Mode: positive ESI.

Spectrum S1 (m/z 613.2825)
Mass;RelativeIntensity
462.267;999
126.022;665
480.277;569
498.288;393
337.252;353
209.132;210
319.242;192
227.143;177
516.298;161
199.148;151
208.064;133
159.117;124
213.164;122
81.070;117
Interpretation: [M+NH4]+ of C26H45NO10S2; a weak lead is 3-Sulfocholyltaurine, CC(CCC(=O)NCCS(=O)(=O)O)C1CCC2C3C(O)CC4CC(OS(=O)(=O)O)CCC4(C)C3CC(O)C12C or something close to it. Likely class: Steroids and steroid derivatives. tR 5.4 min.
Structure candidates for C26H45NO10S2 [M+NH4]+, most likely first: 3-Sulfocholyltaurine, CC(CCC(=O)NCCS(=O)(=O)O)C1CCC2C3C(O)CC4CC(OS(=O)(=O)O)CCC4(C)C3CC(O)C12C: 26% | CC(CCC(=O)NCCS(=O)(=O)O)C1CCC2C3C(OS(=O)(=O)O)CC4CC(O)CCC4(C)C3CC(O)C12C: 16% | none of these: 58%

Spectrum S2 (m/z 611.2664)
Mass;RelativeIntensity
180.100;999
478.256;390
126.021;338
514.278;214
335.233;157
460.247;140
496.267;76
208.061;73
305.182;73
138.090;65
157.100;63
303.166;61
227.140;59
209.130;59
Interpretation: Fragment formulas: 157.100 C12H13+, 138.090 C8H12NO+, 126.021 C2H8NO3S+. Ion C26H47N2O10S2+, likely [M+NH4]+ of C26H43NO10S2; structure open. tR 5.4 min.
Structure candidates for C26H43NO10S2 [M+NH4]+, most likely first: CC(CCC(=O)NCCS(=O)(=O)O)C1CCC2C3C(=O)CC4CC(OS(=O)(=O)O)CCC4(C)C3CC(O)C12C (in silico): 6% | CC(CCC(=O)NCCS(=O)(=O)O)C1CCC2C3C(OS(=O)(=O)O)CC4CC(=O)CCC4(C)C3CC(O)C12C (in silico): 4% | none of these: 90%

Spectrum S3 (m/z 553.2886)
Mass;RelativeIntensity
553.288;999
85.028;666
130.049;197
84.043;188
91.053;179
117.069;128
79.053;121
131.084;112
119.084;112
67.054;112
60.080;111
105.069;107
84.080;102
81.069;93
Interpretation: Tentative composition C26H46N2NaO7S+. This ion alone may not settle the call. tR 5.4 min.

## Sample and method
Species: Mus musculus
Instrument: Q Exactive
Sample: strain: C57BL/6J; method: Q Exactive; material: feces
Study: Hyperglycemic Gut Antibiotic Resilience
Tags: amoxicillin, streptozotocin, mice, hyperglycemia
